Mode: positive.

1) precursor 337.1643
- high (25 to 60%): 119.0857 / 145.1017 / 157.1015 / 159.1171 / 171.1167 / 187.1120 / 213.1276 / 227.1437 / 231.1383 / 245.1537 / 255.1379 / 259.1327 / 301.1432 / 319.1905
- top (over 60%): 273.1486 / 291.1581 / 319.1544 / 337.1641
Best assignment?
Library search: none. Formula: undetermined. Fragments with one fitting formula: 171.1167 C13H15+, 159.1171 C12H15+, 119.0857 C9H11+. RT 7.0 min.

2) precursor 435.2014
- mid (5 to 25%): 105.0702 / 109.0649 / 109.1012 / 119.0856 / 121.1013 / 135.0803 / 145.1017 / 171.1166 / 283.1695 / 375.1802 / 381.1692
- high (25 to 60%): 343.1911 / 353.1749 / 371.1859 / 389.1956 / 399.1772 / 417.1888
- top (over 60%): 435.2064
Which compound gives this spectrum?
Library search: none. Formula: undetermined. Fragments with one fitting formula: 171.1166 C13H15+, 135.0803 C9H11O+, 121.1013 C9H13+, 119.0856 C9H11+, 109.1012 C8H13+, 109.0649 C7H9O+, 105.0702 C8H9+. RT 7.1 min.

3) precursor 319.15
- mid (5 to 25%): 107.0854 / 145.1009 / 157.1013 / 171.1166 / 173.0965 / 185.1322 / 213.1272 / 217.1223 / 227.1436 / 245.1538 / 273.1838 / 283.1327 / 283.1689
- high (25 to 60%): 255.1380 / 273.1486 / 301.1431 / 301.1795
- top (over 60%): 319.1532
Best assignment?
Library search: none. Formula: undetermined. Fragments with one fitting formula: 107.0854 C8H11+. RT 7.1 min.

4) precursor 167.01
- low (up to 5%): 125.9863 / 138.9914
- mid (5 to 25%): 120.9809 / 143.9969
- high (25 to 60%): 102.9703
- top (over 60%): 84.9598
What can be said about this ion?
Likely calcium adduct ion: CaC3H8N2O2Na+. Estimated probability 0.86. RT 7.1 min.

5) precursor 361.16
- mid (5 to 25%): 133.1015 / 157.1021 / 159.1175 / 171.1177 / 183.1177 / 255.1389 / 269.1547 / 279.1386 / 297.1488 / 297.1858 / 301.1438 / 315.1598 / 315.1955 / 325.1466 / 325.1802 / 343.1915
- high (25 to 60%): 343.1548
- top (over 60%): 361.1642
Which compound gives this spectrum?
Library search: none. Formula: undetermined. Fragments with one fitting formula: 171.1177 C13H15+, 159.1175 C12H15+, 133.1015 C10H13+. RT 7.1 min.

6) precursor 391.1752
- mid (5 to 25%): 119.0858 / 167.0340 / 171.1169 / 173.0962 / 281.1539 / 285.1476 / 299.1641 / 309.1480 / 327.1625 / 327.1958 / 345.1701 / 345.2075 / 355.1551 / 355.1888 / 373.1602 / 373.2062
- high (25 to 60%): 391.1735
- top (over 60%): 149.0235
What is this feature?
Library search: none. Formula: undetermined. Fragments with one fitting formula: 171.1169 C13H15+, 119.0858 C9H11+. RT 7.1 min.

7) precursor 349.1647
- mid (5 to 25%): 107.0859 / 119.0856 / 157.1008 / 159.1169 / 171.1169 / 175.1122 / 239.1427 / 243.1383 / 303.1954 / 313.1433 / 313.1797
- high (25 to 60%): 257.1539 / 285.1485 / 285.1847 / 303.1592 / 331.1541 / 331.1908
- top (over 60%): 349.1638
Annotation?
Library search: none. Formula: undetermined. Fragments with one fitting formula: 171.1169 C13H15+, 159.1169 C12H15+, 119.0856 C9H11+, 107.0859 C8H11+. RT 7.2 min.

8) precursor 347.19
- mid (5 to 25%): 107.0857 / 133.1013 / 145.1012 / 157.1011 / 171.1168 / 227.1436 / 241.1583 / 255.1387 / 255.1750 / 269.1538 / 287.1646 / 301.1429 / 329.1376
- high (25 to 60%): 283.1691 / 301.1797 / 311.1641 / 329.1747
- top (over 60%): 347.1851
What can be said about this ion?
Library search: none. Formula: undetermined. Fragments with one fitting formula: 171.1168 C13H15+, 133.1013 C10H13+, 107.0857 C8H11+. RT 7.2 min.

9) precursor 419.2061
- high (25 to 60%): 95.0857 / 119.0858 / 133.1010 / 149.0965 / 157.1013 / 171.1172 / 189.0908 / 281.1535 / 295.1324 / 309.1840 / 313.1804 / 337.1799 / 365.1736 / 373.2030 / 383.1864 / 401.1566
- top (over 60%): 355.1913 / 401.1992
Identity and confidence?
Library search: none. Formula: undetermined. Fragments with one fitting formula: 171.1172 C13H15+, 149.0965 C10H13O+, 133.1010 C10H13+, 119.0858 C9H11+, 95.0857 C7H11+. RT 7.2 min.

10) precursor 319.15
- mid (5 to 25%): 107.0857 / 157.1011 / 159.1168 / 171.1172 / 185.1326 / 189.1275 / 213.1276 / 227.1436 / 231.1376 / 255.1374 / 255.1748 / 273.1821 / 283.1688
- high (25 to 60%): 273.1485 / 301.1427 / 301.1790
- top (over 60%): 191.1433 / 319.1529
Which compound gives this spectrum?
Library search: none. Formula: undetermined. Fragments with one fitting formula: 159.1168 C12H15+, 107.0857 C8H11+. RT 7.2 min.

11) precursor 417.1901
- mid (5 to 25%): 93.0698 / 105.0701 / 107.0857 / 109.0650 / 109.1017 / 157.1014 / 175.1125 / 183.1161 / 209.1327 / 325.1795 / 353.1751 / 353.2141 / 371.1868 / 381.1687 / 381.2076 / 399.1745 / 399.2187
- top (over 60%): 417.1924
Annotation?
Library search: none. Formula: undetermined. Fragments with one fitting formula: 109.1017 C8H13+, 109.0650 C7H9O+, 107.0857 C8H11+, 105.0701 C8H9+, 93.0698 C7H9+. RT 7.2 min.

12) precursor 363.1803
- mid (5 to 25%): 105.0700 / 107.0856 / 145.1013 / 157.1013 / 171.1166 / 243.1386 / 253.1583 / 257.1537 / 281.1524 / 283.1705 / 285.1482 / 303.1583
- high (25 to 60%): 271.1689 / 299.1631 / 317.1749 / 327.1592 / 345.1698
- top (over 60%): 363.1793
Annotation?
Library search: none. Formula: undetermined. Fragments with one fitting formula: 171.1166 C13H15+, 107.0856 C8H11+, 105.0700 C8H9+. RT 7.2 min.

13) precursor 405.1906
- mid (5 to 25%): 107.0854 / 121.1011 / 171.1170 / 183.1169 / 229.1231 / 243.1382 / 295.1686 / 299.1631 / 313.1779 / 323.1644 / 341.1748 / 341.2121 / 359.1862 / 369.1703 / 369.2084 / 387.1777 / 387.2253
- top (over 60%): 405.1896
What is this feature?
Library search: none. Formula: undetermined. Fragments with one fitting formula: 171.1170 C13H15+, 121.1011 C9H13+, 107.0854 C8H11+. RT 7.2 min.

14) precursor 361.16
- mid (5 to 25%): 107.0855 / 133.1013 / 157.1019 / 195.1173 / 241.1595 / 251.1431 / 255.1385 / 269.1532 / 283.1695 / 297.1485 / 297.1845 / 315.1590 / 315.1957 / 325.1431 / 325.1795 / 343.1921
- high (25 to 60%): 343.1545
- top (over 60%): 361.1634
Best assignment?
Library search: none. Formula: undetermined. Fragments with one fitting formula: 133.1013 C10H13+, 107.0855 C8H11+. RT 7.2 min.

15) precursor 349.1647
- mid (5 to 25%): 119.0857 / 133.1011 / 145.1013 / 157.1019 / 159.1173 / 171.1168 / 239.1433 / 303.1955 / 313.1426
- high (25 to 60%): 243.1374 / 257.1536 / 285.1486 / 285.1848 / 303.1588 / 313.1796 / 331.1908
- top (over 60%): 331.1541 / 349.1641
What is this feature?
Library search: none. Formula: undetermined. Fragments with one fitting formula: 171.1168 C13H15+, 159.1173 C12H15+, 133.1011 C10H13+, 119.0857 C9H11+. RT 7.3 min.

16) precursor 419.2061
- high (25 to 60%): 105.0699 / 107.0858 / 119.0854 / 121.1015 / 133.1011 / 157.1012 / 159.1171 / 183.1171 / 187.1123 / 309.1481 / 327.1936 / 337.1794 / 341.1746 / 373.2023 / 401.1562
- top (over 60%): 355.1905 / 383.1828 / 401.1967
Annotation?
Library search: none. Formula: undetermined. Fragments with one fitting formula: 159.1171 C12H15+, 133.1011 C10H13+, 121.1015 C9H13+, 119.0854 C9H11+, 107.0858 C8H11+, 105.0699 C8H9+. RT 7.3 min.

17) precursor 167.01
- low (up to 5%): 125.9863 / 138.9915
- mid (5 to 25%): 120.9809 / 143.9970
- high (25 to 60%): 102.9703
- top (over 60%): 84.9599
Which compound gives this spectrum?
Likely calcium adduct ion: CaC3H8N2O2Na+. Estimated probability 0.86. RT 7.3 min.

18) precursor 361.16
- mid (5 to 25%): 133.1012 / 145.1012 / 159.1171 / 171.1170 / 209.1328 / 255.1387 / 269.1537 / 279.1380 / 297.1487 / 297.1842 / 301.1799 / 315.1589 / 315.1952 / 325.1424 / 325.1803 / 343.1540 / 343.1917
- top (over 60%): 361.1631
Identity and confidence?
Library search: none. Formula: undetermined. Fragments with one fitting formula: 171.1170 C13H15+, 159.1171 C12H15+, 133.1012 C10H13+. RT 7.4 min.

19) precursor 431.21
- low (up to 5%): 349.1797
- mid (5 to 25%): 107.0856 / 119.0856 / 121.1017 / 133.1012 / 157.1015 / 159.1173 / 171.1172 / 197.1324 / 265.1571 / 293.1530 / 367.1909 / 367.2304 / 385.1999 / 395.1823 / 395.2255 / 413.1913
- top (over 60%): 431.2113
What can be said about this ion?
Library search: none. Formula: undetermined. Fragments with one fitting formula: 171.1172 C13H15+, 159.1173 C12H15+, 133.1012 C10H13+, 121.1017 C9H13+, 119.0856 C9H11+, 107.0856 C8H11+. RT 7.4 min.

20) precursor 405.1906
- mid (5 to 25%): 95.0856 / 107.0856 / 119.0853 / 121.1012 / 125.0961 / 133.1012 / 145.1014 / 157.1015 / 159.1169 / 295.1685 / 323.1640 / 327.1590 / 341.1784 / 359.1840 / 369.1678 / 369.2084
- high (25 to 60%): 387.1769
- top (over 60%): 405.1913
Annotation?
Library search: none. Formula: undetermined. Fragments with one fitting formula: 159.1169 C12H15+, 133.1012 C10H13+, 125.0961 C8H13O+, 121.1012 C9H13+, 119.0853 C9H11+, 107.0856 C8H11+, 95.0856 C7H11+. RT 7.4 min.

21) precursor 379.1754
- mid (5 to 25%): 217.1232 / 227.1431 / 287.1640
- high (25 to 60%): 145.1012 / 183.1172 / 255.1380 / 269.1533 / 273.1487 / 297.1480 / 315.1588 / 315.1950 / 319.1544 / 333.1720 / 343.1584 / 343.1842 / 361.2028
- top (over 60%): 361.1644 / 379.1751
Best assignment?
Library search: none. Formula: undetermined. RT 7.4 min.

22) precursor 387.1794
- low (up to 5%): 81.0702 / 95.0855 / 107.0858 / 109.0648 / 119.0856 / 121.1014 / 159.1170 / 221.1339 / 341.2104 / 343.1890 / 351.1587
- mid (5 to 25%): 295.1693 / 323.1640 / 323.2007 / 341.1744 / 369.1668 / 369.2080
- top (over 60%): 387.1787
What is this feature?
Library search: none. Formula: undetermined. Fragments with one fitting formula: 159.1170 C12H15+, 121.1014 C9H13+, 119.0856 C9H11+, 109.0648 C7H9O+, 107.0858 C8H11+, 95.0855 C7H11+, 81.0702 C6H9+. RT 7.5 min.

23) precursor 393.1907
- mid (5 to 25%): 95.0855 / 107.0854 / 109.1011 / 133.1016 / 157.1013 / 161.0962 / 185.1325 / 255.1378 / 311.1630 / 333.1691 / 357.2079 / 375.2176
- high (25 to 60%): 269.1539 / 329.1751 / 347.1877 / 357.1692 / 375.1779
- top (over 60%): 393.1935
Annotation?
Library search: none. Formula: undetermined. Fragments with one fitting formula: 133.1016 C10H13+, 109.1011 C8H13+, 107.0854 C8H11+, 95.0855 C7H11+. RT 7.5 min.

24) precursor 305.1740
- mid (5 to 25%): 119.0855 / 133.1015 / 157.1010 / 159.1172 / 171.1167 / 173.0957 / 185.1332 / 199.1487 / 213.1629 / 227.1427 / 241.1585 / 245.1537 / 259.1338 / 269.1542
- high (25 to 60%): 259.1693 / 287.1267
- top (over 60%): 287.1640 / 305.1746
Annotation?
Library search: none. Formula: undetermined. Fragments with one fitting formula: 171.1167 C13H15+, 159.1172 C12H15+, 133.1015 C10H13+, 119.0855 C9H11+. RT 7.5 min.

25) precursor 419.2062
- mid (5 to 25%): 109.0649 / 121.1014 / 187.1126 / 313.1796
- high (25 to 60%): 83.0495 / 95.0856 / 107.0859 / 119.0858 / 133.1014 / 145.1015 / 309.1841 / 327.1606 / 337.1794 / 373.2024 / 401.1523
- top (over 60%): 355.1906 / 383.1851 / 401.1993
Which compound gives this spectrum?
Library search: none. Formula: undetermined. Fragments with one fitting formula: 133.1014 C10H13+, 121.1014 C9H13+, 119.0858 C9H11+, 109.0649 C7H9O+, 107.0859 C8H11+, 95.0856 C7H11+, 83.0495 C5H7O+. RT 7.5 min.

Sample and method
Source given for the study: environmental samples
Instrument: Q Exactive
Study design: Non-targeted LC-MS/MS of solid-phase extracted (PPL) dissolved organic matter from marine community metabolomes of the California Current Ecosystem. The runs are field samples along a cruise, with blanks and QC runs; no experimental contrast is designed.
Material: seawater dissolved organic matter
Latitude and longitude as deposited: 34.85 N, 121.51 W
Method: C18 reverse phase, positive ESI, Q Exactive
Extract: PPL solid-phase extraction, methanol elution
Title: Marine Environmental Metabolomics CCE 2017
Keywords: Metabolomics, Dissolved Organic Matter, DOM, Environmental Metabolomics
